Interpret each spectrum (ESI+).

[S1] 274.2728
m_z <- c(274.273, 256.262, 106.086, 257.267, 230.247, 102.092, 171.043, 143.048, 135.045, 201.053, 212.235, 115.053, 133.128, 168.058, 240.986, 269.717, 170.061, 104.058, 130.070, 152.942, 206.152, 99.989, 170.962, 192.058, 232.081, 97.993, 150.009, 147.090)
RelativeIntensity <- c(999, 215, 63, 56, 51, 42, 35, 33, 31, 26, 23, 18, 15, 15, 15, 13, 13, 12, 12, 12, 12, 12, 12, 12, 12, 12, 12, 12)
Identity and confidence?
Tentative composition C16H36NO2+. Elutes at 7.0 min.
Annotated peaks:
274.273: C16H36NO2+ precursor
256.262: C16H34NO+
230.247: C14H32NO+
212.235: C14H30N+
106.086: C4H12NO2+
102.092: C5H12NO+
Possible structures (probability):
Palmitic acid, CCCCCCCCCCCCCCCC(=O)O as [M+NH4]+ 0.15
Lauryldiethanolamine, CCCCCCCCCCCCN(CCO)CCO as [M+H]+ 0.03
not listed 0.82

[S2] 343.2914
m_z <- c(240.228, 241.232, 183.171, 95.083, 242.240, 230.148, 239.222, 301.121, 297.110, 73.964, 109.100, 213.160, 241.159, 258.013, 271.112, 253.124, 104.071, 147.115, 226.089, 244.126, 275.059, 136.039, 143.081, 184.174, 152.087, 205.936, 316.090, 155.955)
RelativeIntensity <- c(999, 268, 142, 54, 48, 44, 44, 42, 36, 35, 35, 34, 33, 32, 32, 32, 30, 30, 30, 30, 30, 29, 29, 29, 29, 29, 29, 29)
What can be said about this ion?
Tentative composition C19H39N2O3+. A better scan would help confirm this. Much of the strong signal is not assigned to this ion. Elutes at 7.1 min.

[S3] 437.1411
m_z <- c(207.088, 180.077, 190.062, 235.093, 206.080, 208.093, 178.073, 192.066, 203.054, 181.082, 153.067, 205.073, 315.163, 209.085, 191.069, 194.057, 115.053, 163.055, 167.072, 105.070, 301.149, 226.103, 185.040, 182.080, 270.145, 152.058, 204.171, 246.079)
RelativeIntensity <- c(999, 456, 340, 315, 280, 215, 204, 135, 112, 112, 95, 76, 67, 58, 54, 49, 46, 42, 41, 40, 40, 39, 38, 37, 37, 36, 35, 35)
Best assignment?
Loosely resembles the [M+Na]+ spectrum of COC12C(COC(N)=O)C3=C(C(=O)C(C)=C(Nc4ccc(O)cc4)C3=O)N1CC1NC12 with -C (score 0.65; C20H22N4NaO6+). Elutes at 7.1 min.

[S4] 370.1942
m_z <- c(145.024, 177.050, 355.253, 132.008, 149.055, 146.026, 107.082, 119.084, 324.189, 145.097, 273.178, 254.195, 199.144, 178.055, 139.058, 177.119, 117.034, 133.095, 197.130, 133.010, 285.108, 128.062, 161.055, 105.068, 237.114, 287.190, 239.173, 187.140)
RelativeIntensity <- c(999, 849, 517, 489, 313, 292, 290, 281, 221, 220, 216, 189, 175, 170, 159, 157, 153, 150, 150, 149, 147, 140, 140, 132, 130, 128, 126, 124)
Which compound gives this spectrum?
Precursor loses CH2O2 to 324.189. Elutes at 7.2 min.

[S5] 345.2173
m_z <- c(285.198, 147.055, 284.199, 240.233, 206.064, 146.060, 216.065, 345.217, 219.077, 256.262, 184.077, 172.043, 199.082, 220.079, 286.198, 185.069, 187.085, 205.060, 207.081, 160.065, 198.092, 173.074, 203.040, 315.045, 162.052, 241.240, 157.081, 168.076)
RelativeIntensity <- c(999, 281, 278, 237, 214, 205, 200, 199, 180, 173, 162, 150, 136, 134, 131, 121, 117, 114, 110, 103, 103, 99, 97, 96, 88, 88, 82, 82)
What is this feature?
Ion C20H29N2O3+, likely [M+H]+ of C20H28N2O3; structure open. A better scan would help confirm this. Elutes at 7.3 min.
Annotated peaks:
345.217: C20H29N2O3+ precursor
285.198: C18H25N2O+
284.199: C19H26NO+
219.077: C11H11N2O3+
216.065: C12H10NO3+
205.060: C10H9N2O3+
198.092: C13H12NO+
187.085: C11H11N2O+
184.077: C12H10NO+
147.055: C8H7N2O+
146.060: C9H8NO+

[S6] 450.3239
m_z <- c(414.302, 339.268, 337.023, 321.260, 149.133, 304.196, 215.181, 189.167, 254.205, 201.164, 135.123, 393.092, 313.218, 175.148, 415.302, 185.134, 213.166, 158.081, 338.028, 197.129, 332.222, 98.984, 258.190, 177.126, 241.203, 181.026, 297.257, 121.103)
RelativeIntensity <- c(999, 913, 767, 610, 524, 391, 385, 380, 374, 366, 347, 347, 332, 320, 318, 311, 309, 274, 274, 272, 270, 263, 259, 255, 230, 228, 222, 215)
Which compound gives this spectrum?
Likely glycodeoxycholic acid, CC(CCC(=O)NCC(=O)O)C1CCC2C3CCC4CC(O)CCC4(C)C3CC(O)C12C or a close isomer (C26H43NO5, [M+H]+). Likely class: Steroids and steroid derivatives. Elutes at 7.3 min.
Annotated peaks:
414.302: C26H40NO3+
339.268: C24H35O+
332.222: C20H30NO3+
297.257: C22H33+
215.181: C16H23+
213.166: C16H21+
201.164: C15H21+
185.134: C14H17+
177.126: C12H17O+
175.148: C13H19+
158.081: C7H12NO3+
149.133: C11H17+
121.103: C9H13+
Possible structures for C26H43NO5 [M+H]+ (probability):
glycodeoxycholic acid, CC(CCC(=O)NCC(=O)O)C1CCC2C3CCC4CC(O)CCC4(C)C3CC(O)C12C 0.28
Glycohyodeoxycholic acid, CC(CCC(=O)NCC(=O)O)C1CCC2C3CC(O)C4CC(O)CCC4(C)C3CCC12C 0.04
not listed 0.68

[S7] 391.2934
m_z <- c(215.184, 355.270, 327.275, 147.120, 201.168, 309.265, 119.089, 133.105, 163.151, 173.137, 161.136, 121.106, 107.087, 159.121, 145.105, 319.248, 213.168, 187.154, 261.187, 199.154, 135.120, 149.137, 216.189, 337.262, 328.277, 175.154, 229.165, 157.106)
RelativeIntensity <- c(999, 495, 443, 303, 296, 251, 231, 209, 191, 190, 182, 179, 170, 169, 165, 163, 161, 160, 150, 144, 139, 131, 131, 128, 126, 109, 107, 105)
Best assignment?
Precursor loses 2 H2O to 355.270, 3 H2O to 337.262, CH2O2 + H2O to 327.275. Elutes at 7.4 min.

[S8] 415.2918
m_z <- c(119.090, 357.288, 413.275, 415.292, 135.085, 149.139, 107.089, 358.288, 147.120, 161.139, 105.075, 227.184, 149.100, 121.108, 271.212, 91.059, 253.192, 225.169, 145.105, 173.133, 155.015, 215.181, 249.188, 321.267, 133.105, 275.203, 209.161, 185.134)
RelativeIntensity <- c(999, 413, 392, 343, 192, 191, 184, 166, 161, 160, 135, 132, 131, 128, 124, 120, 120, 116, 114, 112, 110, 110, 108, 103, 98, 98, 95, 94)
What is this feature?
Fragments with one fitting formula: 161.139 C6H17N4O+, 149.139 C5H17N4O+. Elutes at 7.8 min.

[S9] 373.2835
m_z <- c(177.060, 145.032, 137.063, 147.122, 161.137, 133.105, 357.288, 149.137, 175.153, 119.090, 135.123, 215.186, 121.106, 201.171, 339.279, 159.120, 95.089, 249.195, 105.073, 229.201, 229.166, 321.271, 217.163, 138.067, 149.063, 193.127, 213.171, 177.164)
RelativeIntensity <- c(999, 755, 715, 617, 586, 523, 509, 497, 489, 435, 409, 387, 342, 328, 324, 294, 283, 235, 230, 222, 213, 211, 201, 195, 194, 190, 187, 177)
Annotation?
Tentative composition C23H37N2O2+. Much of the strong signal is not assigned to this ion. Elutes at 7.8 min.

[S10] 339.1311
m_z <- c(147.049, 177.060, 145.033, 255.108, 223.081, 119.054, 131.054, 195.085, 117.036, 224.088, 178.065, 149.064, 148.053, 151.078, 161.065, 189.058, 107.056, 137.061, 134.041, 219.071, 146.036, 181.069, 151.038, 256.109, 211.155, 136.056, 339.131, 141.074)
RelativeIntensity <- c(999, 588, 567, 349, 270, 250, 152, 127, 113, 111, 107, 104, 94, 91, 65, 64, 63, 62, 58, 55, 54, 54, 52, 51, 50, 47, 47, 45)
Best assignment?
Tentative composition C19H19N2O4+. A better scan would help confirm this. Much of the strong signal is not assigned to this ion. Elutes at 7.9 min.

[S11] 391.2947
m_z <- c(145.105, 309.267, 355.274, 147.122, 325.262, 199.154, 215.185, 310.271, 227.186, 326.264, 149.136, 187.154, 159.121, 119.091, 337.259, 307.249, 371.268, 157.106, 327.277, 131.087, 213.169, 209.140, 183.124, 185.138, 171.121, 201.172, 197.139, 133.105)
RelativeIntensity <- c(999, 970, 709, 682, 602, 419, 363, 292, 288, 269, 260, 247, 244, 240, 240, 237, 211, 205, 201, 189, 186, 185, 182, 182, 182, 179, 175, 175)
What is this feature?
Precursor loses 2 H2O to 355.274, CH2O2 + H2O to 327.277. Elutes at 8.0 min.

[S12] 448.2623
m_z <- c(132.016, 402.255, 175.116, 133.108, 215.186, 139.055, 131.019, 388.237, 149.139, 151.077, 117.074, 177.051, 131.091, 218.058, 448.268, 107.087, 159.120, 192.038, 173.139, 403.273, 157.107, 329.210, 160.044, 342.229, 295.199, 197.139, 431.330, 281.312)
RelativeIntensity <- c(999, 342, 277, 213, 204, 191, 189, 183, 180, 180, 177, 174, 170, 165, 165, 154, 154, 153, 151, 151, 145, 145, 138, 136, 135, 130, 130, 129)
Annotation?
Precursor loses CH2O2 to 402.255. Fragments with one fitting formula: 149.139 C5H17N4O+, 107.087 C8H11+. Elutes at 8.3 min.

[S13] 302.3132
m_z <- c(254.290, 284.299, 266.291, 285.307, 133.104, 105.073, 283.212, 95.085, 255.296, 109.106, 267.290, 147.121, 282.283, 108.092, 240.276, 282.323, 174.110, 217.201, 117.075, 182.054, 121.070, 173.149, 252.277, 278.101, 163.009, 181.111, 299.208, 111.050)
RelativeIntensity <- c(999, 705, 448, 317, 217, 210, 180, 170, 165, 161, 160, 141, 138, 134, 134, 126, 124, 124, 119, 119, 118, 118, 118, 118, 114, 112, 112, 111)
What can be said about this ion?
Precursor loses 2 H2O to 266.291. Elutes at 8.6 min.

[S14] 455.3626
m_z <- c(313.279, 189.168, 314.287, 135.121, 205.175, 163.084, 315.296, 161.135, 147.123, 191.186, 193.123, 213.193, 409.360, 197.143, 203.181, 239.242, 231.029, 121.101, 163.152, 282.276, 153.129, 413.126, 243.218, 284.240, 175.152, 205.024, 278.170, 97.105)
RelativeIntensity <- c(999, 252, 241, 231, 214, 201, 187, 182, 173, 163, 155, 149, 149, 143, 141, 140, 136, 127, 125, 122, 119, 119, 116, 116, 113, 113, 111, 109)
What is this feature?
Tentative composition C29H47N2O2+. Much of the strong signal is not assigned to this ion. Elutes at 8.9 min.

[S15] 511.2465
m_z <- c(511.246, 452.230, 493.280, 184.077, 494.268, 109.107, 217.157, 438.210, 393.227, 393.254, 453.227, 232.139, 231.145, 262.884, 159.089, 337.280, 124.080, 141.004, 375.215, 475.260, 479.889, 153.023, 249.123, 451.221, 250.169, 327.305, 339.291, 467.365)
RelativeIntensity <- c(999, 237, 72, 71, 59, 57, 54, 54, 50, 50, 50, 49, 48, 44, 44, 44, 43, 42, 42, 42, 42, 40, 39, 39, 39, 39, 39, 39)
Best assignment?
No annotation. Elutes at 9.5 min.

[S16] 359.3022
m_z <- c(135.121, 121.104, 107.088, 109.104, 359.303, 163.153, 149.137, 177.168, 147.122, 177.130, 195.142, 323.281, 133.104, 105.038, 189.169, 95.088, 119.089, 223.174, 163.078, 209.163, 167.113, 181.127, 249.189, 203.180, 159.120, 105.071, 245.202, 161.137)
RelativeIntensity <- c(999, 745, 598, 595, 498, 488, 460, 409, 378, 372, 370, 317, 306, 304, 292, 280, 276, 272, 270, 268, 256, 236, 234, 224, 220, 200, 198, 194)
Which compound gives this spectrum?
Precursor loses 2 H2O to 323.281. Elutes at 9.8 min.

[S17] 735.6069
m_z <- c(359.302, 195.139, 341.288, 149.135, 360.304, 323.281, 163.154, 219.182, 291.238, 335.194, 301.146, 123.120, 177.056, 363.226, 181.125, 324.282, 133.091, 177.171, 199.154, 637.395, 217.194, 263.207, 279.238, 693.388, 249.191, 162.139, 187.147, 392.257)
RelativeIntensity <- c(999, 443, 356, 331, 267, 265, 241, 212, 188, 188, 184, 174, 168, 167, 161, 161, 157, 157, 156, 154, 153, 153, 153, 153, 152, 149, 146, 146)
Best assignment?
Fragments with one fitting formula: 163.154 C6H19N4O+. Elutes at 10.1 min.

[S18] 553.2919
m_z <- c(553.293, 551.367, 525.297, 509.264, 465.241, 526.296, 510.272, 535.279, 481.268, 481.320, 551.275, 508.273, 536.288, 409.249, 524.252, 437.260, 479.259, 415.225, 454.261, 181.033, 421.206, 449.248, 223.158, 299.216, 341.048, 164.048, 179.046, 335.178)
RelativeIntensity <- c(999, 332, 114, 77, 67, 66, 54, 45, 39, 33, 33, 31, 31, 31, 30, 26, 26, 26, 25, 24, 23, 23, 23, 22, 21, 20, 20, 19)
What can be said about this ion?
Precursor loses H2O to 535.279, CO to 525.297. Elutes at 10.2 min.

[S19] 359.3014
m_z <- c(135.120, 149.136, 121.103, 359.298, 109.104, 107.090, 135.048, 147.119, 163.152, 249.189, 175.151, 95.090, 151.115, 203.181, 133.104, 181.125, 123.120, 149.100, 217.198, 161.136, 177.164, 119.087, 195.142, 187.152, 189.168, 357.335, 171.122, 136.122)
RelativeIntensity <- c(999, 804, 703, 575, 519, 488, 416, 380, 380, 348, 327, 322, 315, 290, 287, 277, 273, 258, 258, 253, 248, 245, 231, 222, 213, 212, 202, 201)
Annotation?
Fragments with one fitting formula: 121.103 C9H13+. Elutes at 10.3 min.

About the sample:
Organism or sample type: Homo sapiens
MS platform: maXis
Study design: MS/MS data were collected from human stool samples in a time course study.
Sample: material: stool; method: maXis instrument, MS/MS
Project: Human Stool Study from Human Stool
